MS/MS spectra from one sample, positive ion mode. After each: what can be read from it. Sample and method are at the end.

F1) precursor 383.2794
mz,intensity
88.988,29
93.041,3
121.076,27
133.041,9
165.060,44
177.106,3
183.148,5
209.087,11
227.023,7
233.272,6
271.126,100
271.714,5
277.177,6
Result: Ion formula probably C22H39O5+. This ion alone may not settle the call. Some main peaks are unassigned, so the spectrum may be mixed. Observed at 2.3 min.

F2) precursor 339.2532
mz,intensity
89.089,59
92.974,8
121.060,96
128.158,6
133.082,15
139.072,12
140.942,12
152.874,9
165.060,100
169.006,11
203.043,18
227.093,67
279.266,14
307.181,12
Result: Ion formula probably C20H35O4+. This ion alone may not settle the call. Some main peaks are unassigned, so the spectrum may be mixed. Observed at 2.4 min.

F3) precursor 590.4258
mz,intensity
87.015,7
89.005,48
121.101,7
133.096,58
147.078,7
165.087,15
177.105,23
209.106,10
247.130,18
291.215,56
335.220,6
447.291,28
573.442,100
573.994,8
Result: Ion formula C31H60NO9+; adduct and structure open. This scan alone may not settle the call. Some main peaks are unassigned, so the spectrum may be mixed. Observed at 2.4 min.

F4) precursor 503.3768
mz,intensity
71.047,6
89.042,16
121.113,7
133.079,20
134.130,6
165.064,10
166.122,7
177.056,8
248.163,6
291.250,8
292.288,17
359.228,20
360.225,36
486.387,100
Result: Ion formula probably C27H52NO7+. What was isolated is the M+1 isotope of that ion. Observed at 2.4 min.

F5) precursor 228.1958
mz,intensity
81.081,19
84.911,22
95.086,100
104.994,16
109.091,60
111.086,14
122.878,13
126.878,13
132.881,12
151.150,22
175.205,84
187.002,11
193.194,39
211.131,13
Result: Ion formula probably C13H26NO2+. Observed at 2.6 min.

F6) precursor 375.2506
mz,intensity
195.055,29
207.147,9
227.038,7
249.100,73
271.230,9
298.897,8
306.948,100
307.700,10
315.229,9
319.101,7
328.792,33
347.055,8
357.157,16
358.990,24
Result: Ion formula probably C21H36NaO4+. This ion alone may not settle the call. Some main peaks are unassigned, so the spectrum may be mixed. Observed at 2.7 min.

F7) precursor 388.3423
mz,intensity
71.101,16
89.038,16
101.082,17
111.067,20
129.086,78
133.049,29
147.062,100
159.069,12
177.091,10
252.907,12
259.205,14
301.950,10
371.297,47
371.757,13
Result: Fragments with one fitting formula: 133.049 C5H9O4+, 101.082 C3H9N4+, 89.038 C7H5+. No formula scored well. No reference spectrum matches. Observed at 2.7 min.

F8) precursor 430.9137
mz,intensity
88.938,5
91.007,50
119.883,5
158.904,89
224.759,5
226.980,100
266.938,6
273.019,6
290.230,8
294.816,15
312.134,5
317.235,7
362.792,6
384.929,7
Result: Reads as inorganic or metal-containing ion. Observed at 2.8 min.

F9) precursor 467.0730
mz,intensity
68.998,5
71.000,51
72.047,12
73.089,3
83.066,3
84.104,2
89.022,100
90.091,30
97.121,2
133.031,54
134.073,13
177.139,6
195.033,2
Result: Fragments with one fitting formula: 90.091 C4H12NO+. No formula scored well. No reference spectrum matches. Observed at 2.8 min.

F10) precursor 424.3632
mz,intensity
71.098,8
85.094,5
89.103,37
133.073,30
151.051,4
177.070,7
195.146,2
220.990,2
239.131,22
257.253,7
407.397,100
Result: Ion formula C22H50NO6+; adduct and structure open. This scan alone may not settle the call. Some main peaks are unassigned, so the spectrum may be mixed. Observed at 2.9 min.

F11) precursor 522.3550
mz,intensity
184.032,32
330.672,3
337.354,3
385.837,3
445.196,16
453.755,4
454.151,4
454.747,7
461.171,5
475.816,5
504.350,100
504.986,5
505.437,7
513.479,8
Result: Ion formula probably C26H53NO7P+. Observed at 2.9 min.

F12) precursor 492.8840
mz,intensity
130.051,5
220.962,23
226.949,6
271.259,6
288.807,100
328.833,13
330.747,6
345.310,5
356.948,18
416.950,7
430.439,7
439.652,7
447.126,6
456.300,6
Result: Reads as inorganic or metal-containing ion. Observed at 3.0 min.

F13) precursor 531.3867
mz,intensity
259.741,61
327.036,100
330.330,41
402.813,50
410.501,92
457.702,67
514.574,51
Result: Ion formula C27H56NaO8+; adduct and structure open. This ion alone may not settle the call. Observed at 3.0 min.

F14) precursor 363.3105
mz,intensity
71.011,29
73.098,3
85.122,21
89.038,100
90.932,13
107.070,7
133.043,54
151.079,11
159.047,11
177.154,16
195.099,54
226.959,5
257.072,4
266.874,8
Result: Ion formula C20H43O5+; adduct and structure open. This scan alone may not settle the call. Some main peaks are unassigned, so the spectrum may be mixed. Observed at 3.1 min.

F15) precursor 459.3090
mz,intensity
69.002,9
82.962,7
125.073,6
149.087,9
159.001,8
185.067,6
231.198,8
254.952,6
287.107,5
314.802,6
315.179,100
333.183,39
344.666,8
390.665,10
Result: Ion formula probably C23H48KO6+. This ion alone may not settle the call. Observed at 3.1 min.

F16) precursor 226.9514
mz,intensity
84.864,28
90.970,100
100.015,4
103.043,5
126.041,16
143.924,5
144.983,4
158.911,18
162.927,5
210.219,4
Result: Reads as inorganic or metal-containing ion. Observed at 3.1 min.

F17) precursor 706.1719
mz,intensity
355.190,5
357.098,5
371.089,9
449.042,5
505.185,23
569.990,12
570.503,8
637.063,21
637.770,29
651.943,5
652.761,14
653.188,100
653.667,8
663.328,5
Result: No formula scored well. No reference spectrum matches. Observed at 3.1 min.

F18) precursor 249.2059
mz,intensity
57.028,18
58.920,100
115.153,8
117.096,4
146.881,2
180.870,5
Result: Ion formula C13H29O4+; adduct and structure open. This scan alone may not settle the call. Some main peaks are unassigned, so the spectrum may be mixed. Observed at 3.3 min.

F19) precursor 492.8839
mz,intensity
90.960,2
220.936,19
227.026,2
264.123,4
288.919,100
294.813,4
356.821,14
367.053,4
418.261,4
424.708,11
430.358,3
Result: Reads as inorganic or metal-containing ion. Observed at 3.4 min.

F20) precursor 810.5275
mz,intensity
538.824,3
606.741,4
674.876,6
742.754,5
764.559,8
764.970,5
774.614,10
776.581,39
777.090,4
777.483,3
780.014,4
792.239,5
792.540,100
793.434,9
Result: Ion formula probably C44H77NO10P+. This scan alone may not settle the call. Some main peaks are unassigned, so the spectrum may be mixed. Observed at 3.5 min.

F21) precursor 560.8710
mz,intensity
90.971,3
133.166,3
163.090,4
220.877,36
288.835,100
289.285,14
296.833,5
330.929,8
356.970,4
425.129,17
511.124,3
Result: Reads as inorganic or metal-containing ion. Observed at 3.8 min.

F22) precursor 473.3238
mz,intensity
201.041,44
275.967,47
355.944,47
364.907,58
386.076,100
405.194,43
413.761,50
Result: Ion formula C24H50KO6+; adduct and structure open. This ion alone may not settle the call. Observed at 3.8 min.

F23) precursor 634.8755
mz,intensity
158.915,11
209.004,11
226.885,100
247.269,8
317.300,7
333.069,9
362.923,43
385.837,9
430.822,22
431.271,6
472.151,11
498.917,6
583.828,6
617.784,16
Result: Reads as inorganic or metal-containing ion. Observed at 3.8 min.

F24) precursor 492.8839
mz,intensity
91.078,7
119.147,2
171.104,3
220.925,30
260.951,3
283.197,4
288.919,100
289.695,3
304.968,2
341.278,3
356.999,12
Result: Reads as inorganic or metal-containing ion. Observed at 3.9 min.

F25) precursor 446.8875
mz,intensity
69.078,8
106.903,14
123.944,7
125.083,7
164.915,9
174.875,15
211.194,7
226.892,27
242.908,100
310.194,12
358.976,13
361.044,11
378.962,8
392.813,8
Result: Reads as inorganic or metal-containing ion. Observed at 3.9 min.

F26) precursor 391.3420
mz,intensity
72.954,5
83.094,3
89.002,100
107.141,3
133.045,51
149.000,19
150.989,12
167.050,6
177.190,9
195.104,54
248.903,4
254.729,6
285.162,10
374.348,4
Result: Ion formula probably C22H47O5+. This scan alone may not settle the call. Some main peaks are unassigned, so the spectrum may be mixed. Observed at 3.9 min.

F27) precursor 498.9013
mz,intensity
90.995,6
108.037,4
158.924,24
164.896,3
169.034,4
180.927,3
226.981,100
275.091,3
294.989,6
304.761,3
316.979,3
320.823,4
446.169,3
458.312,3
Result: Reads as inorganic or metal-containing ion. Observed at 4.0 min.

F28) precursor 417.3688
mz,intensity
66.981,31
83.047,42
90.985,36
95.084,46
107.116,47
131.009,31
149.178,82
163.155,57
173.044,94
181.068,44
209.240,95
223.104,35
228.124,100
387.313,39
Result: Fragments with one fitting formula: 173.044 C7H9O5+, 163.155 C6H19N4O+. No formula scored well. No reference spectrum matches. Observed at 4.0 min.

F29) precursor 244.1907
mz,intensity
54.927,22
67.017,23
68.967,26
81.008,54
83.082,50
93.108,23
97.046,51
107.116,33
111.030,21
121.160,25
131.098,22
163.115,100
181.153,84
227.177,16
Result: Ion formula C13H26NO3+; adduct and structure open. This scan alone may not settle the call. Some main peaks are unassigned, so the spectrum may be mixed. Observed at 4.2 min.

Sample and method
Species: Komagataella phaffii
MS platform: Orbitrap ID-X
Study design: Lipidomics of the yeast Komagataella phaffii by reverse-phase LC-MS/MS and MSn on an Orbitrap ID-X. The data set serves lipid annotation using MS3 fragmentation; no experimental groups are compared.
Method: reverse phase, positive mode, MSn (MS3) on Orbitrap ID-X
Material: yeast cells
Data set: Komagataella phaffii lipids RP IDX
Tags: yeast, RP, lipids
Accession: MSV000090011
